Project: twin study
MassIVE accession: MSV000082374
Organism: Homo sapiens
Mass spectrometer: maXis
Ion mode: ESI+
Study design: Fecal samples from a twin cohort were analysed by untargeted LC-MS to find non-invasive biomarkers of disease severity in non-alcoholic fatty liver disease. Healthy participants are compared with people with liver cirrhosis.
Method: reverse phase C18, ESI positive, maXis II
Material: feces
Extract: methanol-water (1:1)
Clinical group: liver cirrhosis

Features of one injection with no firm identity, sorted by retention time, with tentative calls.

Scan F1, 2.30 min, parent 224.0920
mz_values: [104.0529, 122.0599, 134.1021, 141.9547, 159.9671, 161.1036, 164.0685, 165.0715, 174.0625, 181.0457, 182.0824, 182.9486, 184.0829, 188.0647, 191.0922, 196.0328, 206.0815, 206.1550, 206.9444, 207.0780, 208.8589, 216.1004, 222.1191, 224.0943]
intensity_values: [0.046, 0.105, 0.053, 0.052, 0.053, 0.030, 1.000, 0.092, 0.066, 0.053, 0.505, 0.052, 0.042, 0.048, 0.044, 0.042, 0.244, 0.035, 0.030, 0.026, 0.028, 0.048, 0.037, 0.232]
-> Composition C11H14NO4+; not identified further. A better scan would help confirm this.

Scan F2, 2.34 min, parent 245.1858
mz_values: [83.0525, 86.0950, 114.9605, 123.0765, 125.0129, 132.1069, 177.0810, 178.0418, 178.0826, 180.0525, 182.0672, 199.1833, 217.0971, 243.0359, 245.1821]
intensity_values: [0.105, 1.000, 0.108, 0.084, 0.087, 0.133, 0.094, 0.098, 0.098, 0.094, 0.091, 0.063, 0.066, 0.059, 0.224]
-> C12H25N2O3+; most likely C12H24N2O3 as [M+H]+. No structure assigned.

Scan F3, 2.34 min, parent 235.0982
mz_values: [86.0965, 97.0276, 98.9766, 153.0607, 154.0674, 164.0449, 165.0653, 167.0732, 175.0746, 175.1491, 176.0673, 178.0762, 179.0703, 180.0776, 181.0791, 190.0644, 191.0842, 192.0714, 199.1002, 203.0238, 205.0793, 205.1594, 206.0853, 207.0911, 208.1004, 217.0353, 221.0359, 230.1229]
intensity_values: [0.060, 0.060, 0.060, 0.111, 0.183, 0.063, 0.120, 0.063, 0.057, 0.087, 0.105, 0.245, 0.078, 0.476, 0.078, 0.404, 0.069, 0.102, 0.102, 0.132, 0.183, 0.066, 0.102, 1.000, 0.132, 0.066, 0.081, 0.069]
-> Tentative composition C14H11N4+.

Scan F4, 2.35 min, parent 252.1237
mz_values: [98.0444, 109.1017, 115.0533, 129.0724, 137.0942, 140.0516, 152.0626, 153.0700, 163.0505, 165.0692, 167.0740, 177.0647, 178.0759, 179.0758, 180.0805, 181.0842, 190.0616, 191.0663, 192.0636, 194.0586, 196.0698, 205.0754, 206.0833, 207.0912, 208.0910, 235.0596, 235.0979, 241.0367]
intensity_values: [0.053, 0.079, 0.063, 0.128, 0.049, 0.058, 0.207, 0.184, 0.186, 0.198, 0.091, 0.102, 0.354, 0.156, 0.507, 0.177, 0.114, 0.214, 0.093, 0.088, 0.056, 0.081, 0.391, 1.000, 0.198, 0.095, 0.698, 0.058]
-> Fragment formulas: 235.0979 C14H11N4+, 115.0533 C9H7+. Tentative composition C14H14N5+.

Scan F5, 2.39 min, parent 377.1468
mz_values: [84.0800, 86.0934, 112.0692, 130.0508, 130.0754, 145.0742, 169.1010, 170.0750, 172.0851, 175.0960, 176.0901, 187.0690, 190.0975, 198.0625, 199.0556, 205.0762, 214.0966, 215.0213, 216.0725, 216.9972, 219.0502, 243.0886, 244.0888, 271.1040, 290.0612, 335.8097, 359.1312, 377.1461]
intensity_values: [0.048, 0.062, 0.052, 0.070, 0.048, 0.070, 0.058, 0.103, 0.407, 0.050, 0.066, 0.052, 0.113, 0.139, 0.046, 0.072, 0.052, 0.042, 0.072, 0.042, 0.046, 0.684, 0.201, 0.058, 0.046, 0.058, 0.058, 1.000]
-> Peaks explained: 214.0966 C12H12N3O+, 205.0762 C14H9N2+, 190.0975 C10H12N3O+, 169.1010 C13H13+. [M+H]+ of C17H20N4O6, probably Riboflavin, Cc1cc2nc3c(=O)[nH]c(=O)nc-3n(CC(O)C(O)C(O)CO)c2cc1C. Likely class: Pteridines and derivatives.
Chance of each structure for C17H20N4O6 [M+H]+: Riboflavin, Cc1cc2nc3c(=O)[nH]c(=O)nc-3n(CC(O)C(O)C(O)CO)c2cc1C (0.80); Cc1cc2nc3[nH]c(=O)n(CC(O)C(O)C(O)CO)c(=O)c3nc2cc1C (0.06); Cc1ccc2c(nc3c(=O)[nH]c(=O)nc-3n2CC(O)C(O)C(O)CO)c1C (0.06); Cc1ccc2nc3c(=O)[nH]c(=O)nc-3n(CC(O)C(O)C(O)CO)c2c1C (0.03); not listed (0.05)

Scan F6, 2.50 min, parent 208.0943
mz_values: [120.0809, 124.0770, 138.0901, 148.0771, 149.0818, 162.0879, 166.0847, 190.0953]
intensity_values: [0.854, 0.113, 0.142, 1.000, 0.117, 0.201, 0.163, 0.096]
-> C9H15NNaO3+; most likely C9H15NO3 as [M+Na]+. No structure assigned. Another ion of the same compound would help confirm this.

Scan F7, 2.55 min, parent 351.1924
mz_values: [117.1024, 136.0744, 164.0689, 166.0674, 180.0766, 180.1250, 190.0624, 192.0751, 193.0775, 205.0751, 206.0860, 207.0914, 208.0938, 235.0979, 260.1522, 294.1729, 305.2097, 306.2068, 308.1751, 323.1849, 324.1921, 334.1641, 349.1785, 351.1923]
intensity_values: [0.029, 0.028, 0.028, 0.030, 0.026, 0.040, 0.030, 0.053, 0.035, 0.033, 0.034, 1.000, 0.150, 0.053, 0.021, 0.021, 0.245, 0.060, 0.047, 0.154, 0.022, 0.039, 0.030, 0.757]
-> C19H23N6O+; most likely C19H22N6O as [M+H]+. No structure assigned.
Chance of each structure for C19H22N6O [M+H]+: CC(C)C(NCc1ccc(-c2ccccc2-c2nn[nH]n2)cc1)C(N)=O (in silico) (0.17); not listed (0.83)

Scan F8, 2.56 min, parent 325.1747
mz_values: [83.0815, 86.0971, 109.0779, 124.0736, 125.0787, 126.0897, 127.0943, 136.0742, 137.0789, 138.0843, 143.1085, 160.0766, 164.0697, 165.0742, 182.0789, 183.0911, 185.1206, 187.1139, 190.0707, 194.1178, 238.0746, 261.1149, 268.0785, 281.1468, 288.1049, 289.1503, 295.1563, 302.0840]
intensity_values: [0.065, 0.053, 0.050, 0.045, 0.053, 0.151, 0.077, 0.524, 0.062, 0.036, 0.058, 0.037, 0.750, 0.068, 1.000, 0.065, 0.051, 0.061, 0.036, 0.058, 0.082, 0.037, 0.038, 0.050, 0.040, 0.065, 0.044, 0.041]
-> C16H25N2O5+; most likely C16H24N2O5 as [M+H]+. No structure assigned. A better scan would help confirm this.

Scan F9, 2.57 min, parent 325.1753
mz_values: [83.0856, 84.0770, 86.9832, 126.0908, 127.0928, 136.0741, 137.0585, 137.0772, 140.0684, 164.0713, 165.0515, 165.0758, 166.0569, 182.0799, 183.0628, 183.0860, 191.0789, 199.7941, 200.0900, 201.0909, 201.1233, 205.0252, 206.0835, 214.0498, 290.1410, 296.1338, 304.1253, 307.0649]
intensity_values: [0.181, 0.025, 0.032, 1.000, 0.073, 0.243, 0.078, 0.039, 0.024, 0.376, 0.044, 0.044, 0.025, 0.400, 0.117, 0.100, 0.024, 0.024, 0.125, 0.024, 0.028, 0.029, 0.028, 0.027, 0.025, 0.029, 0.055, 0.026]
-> Tentative composition C16H25N2O5+.

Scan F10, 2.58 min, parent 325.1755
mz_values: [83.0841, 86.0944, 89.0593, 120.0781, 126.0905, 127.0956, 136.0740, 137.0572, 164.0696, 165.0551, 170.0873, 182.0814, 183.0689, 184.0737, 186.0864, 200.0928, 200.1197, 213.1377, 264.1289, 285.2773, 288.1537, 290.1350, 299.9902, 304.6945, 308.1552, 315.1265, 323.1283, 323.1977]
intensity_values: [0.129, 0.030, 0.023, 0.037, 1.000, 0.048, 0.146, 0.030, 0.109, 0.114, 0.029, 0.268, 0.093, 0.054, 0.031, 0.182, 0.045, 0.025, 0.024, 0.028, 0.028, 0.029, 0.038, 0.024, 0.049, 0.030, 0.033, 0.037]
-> Tentative composition C16H25N2O5+. A better scan would help confirm this.

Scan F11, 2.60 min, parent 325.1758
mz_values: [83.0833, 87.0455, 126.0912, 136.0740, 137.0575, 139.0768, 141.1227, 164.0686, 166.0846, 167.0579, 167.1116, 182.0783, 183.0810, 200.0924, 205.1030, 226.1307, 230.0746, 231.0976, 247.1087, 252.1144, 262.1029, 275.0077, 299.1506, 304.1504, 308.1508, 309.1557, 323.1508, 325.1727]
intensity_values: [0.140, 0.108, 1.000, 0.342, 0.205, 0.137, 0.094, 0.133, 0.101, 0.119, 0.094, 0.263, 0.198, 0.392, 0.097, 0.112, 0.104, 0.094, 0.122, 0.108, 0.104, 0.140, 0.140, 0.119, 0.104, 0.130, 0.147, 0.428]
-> Tentative composition C16H25N2O5+. A better scan would help confirm this.

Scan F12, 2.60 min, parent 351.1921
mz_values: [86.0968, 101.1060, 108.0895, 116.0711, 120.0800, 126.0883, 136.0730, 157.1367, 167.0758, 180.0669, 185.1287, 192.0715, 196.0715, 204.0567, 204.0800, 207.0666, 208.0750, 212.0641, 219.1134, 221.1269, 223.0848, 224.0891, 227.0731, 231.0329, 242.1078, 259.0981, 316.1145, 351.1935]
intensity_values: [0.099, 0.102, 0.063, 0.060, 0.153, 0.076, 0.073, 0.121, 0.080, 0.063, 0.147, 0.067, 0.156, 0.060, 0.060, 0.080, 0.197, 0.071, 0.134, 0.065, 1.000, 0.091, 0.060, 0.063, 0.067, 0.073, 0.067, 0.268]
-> C19H23N6O+; most likely C19H22N6O as [M+H]+. No structure assigned. A better scan would help confirm this.
Chance of each structure for C19H22N6O [M+H]+: CC(C)C(NCc1ccc(-c2ccccc2-c2nn[nH]n2)cc1)C(N)=O (in silico) (0.12); not listed (0.88)

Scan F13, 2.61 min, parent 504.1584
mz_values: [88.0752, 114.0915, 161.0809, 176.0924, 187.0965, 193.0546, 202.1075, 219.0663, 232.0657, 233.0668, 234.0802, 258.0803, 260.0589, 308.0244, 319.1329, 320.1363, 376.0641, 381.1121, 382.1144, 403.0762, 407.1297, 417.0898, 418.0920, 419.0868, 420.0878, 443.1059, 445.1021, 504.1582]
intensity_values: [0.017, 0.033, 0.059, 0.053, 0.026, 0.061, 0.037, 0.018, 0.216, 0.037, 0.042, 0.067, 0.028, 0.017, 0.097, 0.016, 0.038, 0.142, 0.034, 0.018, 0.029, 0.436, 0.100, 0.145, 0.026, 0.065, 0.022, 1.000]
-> Tentative composition C22H27ClN7O3S+.
Chance of each structure for C22H26ClN7O3S [M+H]+: Cc1nc(Nc2ncc(C(=O)Nc3c(C)cc(O)cc3Cl)s2)cc(N2CCN(CCO)CC2)n1 (0.07); Cc1cccc(Cl)c1NC(=O)c1cnc(Nc2cc(N3CCN(CCO)CC3)nc(CO)n2)s1 (in silico) (0.06); Cc1nc(Nc2ncc(C(=O)Nc3c(Cl)cccc3CO)s2)cc(N2CCN(CCO)CC2)n1 (0.05); Dasatinib n-oxide, Cc1nc(Nc2ncc(C(=O)Nc3c(C)cccc3Cl)s2)cc(N2CC[N+]([O-])(CCO)CC2)n1 (0.05); Cc1nc(Nc2ncc(C(=O)Nc3c(C)ccc(Cl)c3O)s2)cc(N2CCN(CCO)CC2)n1 (in silico) (0.03); not listed (0.74)

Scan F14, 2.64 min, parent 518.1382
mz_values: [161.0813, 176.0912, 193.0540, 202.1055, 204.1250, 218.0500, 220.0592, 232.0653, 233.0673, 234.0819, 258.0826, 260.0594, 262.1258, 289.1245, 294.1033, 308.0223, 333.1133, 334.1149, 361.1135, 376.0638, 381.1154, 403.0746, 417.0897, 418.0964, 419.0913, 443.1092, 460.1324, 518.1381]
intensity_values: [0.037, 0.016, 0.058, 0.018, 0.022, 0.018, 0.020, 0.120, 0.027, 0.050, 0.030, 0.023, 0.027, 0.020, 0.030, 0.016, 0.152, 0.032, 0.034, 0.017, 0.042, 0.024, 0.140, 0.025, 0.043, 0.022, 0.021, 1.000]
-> Fragment formulas: 417.0897 C18H18ClN6O2S+, 234.0819 C9H17ClN3S+, 193.0540 C8H9N4S+, 161.0813 C8H9N4+. Tentative composition C22H25ClN7O4S+.
Chance of each structure for C22H24ClN7O4S [M+H]+: Cc1nc(Nc2ncc(C(=O)Nc3c(Cl)ccc(O)c3C)s2)cc(N2CCN(CC(=O)O)CC2)n1 (in silico) (0.05); Cc1nc(Nc2ncc(C(=O)Nc3c(Cl)cccc3CO)s2)cc(N2CCN(CC(=O)O)CC2)n1 (in silico) (0.03); Cc1nc(Nc2ncc(C(=O)Nc3c(C)cc(O)cc3Cl)s2)cc(N2CCN(CC(=O)O)CC2)n1 (in silico) (0.03); not listed (0.89)

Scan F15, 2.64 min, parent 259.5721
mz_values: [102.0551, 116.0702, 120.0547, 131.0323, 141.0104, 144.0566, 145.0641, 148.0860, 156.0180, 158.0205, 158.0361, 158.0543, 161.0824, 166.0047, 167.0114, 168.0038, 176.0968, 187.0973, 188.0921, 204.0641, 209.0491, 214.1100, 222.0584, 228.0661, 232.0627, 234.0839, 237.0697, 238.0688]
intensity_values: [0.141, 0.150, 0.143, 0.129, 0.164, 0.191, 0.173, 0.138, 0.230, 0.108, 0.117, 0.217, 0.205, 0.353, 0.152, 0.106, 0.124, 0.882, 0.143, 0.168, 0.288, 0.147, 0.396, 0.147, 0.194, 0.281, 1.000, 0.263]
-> No confident match or formula.

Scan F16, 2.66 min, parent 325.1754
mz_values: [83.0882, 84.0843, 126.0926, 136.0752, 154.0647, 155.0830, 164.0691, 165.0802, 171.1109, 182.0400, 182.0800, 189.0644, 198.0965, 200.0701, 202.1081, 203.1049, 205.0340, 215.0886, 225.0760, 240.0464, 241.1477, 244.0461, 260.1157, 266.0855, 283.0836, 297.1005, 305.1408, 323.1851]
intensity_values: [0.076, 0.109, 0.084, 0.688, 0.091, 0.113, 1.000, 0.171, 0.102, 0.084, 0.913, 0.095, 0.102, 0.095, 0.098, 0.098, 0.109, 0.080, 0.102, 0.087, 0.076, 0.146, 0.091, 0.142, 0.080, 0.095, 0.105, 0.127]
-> Tentative composition C16H25N2O5+.

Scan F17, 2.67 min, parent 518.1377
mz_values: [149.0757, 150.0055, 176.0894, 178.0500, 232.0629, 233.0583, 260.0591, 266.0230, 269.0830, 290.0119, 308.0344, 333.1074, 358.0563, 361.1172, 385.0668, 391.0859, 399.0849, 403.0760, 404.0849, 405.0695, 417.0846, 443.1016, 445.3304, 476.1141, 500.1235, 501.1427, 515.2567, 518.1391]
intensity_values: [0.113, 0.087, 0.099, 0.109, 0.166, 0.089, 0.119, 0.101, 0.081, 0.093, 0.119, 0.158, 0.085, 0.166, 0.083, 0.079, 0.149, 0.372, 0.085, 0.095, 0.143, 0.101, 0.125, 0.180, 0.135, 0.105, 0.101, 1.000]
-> Ranked ion formulas (unconfirmed): C21H23F3N3O9+ (82% of fragment height). Mass differences fit H2O to 500.1235.

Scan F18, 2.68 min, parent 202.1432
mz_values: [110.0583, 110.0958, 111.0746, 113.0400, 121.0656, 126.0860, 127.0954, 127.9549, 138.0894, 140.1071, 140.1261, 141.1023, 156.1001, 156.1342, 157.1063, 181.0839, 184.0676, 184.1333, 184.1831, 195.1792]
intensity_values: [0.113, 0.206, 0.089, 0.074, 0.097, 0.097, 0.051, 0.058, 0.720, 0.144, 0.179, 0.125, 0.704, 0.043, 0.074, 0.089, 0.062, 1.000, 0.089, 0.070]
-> Composition C10H20NO3+; not identified further. A better scan would help confirm this. Some main peaks are unassigned, so the spectrum may be mixed.

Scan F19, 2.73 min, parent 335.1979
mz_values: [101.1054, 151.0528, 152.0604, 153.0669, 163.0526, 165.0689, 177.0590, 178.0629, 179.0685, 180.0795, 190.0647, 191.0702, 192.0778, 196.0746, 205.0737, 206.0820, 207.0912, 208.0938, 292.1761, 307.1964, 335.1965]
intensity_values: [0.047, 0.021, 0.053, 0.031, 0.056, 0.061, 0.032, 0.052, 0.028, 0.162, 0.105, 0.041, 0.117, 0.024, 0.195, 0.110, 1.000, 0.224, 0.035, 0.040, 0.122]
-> C19H23N6+; most likely C19H22N6 as [M+H]+. No structure assigned. A better scan would help confirm this.
Chance of each structure for C19H22N6 [M+H]+: CCCCC(N)=NCc1ccc(-c2ccccc2-c2nn[nH]n2)cc1 (0.16); CN1CCN(Cc2ccc(-c3ccccc3-c3nn[nH]n3)cc2)CC1 (0.11); not listed (0.73)
